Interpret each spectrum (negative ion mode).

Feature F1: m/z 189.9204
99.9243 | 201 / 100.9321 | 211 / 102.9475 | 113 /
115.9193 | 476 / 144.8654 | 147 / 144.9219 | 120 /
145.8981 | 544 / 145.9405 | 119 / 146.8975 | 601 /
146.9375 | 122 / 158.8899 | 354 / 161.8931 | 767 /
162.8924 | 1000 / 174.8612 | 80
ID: Reads as inorganic or metal-containing ion. (p = 0.80). Retention 1519 s. Collision energy 21.5.

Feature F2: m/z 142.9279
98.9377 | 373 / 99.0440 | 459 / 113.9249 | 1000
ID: Reads as inorganic or metal-containing ion. (p = 0.80) The spectrum may be mixed. Retention 1513 s. Collision energy 21.5.

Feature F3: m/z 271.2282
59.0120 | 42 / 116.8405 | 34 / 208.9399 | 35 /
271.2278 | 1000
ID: Tentative composition C16H31O3-. Retention 1512 s. Collision energy 21.5.

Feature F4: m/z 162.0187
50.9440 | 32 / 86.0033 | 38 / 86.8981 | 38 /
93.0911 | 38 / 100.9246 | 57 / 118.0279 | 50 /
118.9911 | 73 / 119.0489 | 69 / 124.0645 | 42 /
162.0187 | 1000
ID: Reads as inorganic or metal-containing ion. A better scan would help confirm this. (p = 0.78). Retention 1513 s. Collision energy 21.5.

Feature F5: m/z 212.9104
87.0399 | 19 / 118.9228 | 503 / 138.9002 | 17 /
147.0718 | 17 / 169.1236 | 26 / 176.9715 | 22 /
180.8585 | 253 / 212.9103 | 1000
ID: Reads as inorganic or metal-containing ion. (p = 0.80). Retention 1511 s. Collision energy 21.5.

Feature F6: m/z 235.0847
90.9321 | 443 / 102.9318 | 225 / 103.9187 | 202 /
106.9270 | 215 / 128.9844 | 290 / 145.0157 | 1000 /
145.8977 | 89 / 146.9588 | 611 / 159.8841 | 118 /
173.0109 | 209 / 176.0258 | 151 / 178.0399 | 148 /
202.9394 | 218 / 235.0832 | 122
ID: Reads as inorganic or metal-containing ion. A better scan would help confirm this. (p = 0.78). Retention 1514 s. Collision energy 21.5.

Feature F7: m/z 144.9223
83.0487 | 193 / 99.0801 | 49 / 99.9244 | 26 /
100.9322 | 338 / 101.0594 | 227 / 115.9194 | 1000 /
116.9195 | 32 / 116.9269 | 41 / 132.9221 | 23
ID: Reads as inorganic or metal-containing ion. (p = 0.80). Retention 1513 s. Collision energy 21.5.

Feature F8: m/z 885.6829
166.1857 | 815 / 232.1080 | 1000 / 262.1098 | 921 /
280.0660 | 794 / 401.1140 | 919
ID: Tentative composition C54H93O9-. A better scan would help confirm this. Much of the strong signal is not assigned to this ion. Retention 1517 s. Collision energy 21.5.

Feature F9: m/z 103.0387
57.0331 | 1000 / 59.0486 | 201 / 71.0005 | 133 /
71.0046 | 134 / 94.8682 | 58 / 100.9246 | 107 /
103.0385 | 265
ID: Mass differences fit CO2 to 59.0486, CH2O2 to 57.0331. Formula: undetermined. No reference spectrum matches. Retention 1517 s. Collision energy 21.5.

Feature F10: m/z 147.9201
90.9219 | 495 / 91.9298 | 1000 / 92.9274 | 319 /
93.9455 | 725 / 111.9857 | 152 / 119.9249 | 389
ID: Reads as inorganic or metal-containing ion. (p = 0.80). Retention 1511 s. Collision energy 21.5.

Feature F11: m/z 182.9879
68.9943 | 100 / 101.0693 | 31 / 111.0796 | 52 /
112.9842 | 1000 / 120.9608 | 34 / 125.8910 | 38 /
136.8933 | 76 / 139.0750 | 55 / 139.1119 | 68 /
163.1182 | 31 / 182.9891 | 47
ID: Reads as inorganic or metal-containing ion. A better scan would help confirm this. (p = 0.78). Retention 1511 s. Collision energy 21.5.

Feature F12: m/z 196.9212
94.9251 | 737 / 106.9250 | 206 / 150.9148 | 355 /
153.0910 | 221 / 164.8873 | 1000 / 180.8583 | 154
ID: Reads as inorganic or metal-containing ion. (p = 0.80) The spectrum may be mixed. Retention 1513 s. Collision energy 21.5.

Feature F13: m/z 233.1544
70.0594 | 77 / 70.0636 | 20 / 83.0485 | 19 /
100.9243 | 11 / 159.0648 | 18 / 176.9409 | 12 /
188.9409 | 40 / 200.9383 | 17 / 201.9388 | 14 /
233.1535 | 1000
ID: Reads as inorganic or metal-containing ion. A better scan would help confirm this. (p = 0.78). Retention 1515 s. Collision energy 21.5.

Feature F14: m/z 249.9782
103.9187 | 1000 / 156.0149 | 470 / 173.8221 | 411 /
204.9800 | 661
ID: Reads as inorganic or metal-containing ion. (p = 0.65) The spectrum may be mixed. Retention 1510 s. Collision energy 21.5.

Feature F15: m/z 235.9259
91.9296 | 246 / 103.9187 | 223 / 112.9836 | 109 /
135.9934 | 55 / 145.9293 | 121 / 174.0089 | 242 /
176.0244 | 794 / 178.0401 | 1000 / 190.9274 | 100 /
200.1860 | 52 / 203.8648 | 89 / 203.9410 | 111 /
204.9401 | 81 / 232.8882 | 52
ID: Reads as inorganic or metal-containing ion. (p = 0.80). Retention 1517 s. Collision energy 21.5.

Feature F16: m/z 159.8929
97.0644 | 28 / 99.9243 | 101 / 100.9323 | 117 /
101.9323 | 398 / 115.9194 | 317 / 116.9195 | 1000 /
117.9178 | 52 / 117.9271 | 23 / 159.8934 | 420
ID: Reads as inorganic or metal-containing ion. (p = 0.80) The spectrum may be mixed. Retention 1516 s. Collision energy 21.5.

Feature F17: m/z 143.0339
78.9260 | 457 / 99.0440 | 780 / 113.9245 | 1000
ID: Reads as inorganic or metal-containing ion. A better scan would help confirm this. (p = 0.78) The spectrum may be mixed. Retention 1511 s. Collision energy 21.5.

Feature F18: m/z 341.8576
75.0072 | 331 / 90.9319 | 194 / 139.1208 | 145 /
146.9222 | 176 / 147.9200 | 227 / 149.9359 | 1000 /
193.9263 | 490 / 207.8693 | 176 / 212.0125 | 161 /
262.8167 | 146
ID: Reads as inorganic or metal-containing ion. (p = 0.80). Retention 1512 s. Collision energy 21.5.

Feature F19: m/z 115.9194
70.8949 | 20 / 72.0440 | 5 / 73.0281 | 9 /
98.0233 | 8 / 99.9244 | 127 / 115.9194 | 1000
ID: Reads as inorganic or metal-containing ion. (p = 0.80). Retention 1512 s. Collision energy 21.5.

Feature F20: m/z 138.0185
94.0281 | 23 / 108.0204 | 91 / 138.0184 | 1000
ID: Reads as inorganic or metal-containing ion. A better scan would help confirm this. (p = 0.78). Retention 1513 s. Collision energy 21.5.

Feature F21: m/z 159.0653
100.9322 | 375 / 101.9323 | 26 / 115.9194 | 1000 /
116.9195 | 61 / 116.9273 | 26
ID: Reads as inorganic or metal-containing ion. (p = 0.80) The spectrum may be mixed. Retention 1514 s. Collision energy 21.5.

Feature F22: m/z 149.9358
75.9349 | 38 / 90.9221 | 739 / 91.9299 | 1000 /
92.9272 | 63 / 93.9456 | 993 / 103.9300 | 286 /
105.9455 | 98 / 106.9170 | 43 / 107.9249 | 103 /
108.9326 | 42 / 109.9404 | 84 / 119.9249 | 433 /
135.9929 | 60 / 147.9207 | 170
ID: Reads as inorganic or metal-containing ion. (p = 0.80). Retention 1511 s. Collision energy 21.5.

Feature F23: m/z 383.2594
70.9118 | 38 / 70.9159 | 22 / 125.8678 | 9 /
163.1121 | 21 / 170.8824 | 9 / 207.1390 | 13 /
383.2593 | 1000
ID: Composition C25H35O3-; not identified further. Retention 1518 s. Collision energy 21.5.

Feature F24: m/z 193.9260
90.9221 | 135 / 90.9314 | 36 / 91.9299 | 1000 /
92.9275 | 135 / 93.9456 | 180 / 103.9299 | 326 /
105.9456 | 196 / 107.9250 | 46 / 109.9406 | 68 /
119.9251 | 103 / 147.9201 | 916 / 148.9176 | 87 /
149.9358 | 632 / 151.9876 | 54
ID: Reads as inorganic or metal-containing ion. (p = 0.80). Retention 1513 s. Collision energy 21.5.

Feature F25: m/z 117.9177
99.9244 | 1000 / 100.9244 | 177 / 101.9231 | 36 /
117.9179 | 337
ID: Reads as inorganic or metal-containing ion. A better scan would help confirm this. (p = 0.78) The spectrum may be mixed. Retention 1515 s. Collision energy 21.5.

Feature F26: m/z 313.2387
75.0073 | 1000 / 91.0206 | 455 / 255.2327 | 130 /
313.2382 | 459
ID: Ion C18H33O4-, likely [M-H]- of C18H34O4; structure open. Retention 1510 s. Collision energy 21.5.

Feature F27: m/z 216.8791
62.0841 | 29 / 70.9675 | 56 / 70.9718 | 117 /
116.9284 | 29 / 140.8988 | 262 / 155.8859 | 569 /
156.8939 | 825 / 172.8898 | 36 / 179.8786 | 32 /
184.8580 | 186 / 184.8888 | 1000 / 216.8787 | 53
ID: Reads as inorganic or metal-containing ion. (p = 0.80). Retention 1514 s. Collision energy 21.5.

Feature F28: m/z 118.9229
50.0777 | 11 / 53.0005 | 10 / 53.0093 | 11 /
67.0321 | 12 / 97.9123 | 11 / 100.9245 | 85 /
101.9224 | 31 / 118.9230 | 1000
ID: Reads as inorganic or metal-containing ion. A better scan would help confirm this. (p = 0.78) The spectrum may be mixed. Retention 1517 s. Collision energy 21.5.

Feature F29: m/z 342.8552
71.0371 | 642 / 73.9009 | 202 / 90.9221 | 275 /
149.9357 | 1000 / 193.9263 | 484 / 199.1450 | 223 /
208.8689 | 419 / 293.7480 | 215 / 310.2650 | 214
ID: Reads as inorganic or metal-containing ion. (p = 0.80). Retention 1511 s. Collision energy 21.5.

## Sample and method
Sample origin: Solanum lycopersicum
MS platform: Thermo Q Exactive Plus Orbitrap
Preparation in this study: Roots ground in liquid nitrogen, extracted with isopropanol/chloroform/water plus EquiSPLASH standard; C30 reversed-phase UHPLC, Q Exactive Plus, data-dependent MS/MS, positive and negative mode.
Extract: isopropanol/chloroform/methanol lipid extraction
Material: roots
Method: C30 reversed phase, negative mode
Strain: Moneymaker
Treatment: control (no waterlogging)
Study: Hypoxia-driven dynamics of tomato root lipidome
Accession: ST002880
